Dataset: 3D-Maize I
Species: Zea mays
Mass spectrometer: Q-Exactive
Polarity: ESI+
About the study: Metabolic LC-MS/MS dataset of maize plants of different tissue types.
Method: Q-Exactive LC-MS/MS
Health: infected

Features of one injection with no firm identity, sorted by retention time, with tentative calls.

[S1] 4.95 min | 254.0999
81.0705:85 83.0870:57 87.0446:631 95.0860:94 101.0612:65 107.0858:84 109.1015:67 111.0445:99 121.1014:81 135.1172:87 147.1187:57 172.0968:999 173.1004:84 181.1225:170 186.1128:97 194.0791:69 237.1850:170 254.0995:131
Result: Tentatively 2-[acetyl(2-acetyloxyethyl)amino]ethyl acetate, CC(=O)OCCN(CCOC(C)=O)C(C)=O or a related isomer (C10H17NO5, [M+Na]+). Estimated probability 0.51.
Candidates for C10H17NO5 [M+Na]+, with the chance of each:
- 2-[acetyl(2-acetyloxyethyl)amino]ethyl acetate, CC(=O)OCCN(CCOC(C)=O)C(C)=O 0.37
- not listed 0.63
Peak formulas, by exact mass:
- m/z 81.0705 C6H9+ loss of C4H8NNaO5
- m/z 87.0446 C4H7O2+ loss of C6H10NNaO3
- m/z 95.0860 C7H11+ loss of C3H6NNaO5
- m/z 107.0858 C8H11+ loss of C2H6NNaO5
- m/z 109.1015 C8H13+ loss of C2H4NNaO5
- m/z 111.0445 C6H7O2+ loss of C4H10NNaO3
- m/z 121.1014 C9H13+ loss of CH4NNaO5
- m/z 172.0968 C8H14NO3+ loss of C2H3NaO2
- m/z 186.1128 C9H16NO3+ loss of CHNaO2
- m/z 194.0791 C8H13NNaO3+ loss of C2H4O2
- m/z 254.0995 precursor

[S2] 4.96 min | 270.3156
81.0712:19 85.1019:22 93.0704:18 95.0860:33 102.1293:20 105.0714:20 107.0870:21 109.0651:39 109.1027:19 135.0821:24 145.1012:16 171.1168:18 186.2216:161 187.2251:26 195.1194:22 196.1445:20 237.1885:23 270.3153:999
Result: The ion is C18H40N+.

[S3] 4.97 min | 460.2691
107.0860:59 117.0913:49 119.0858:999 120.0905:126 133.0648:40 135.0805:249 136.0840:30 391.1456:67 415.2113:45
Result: Ion C26H38NO6+, likely [M+NH4]+ of C26H34O6; structure open. A better scan would help confirm this. Estimated probability 0.76.
Peak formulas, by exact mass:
- m/z 107.0860 C8H11+
- m/z 117.0913 C6H13O2+
- m/z 119.0858 C9H11+
- m/z 133.0648 C9H9O+
- m/z 135.0805 C9H11O+
- m/z 415.2113 C24H31O6+ loss of C2H7N
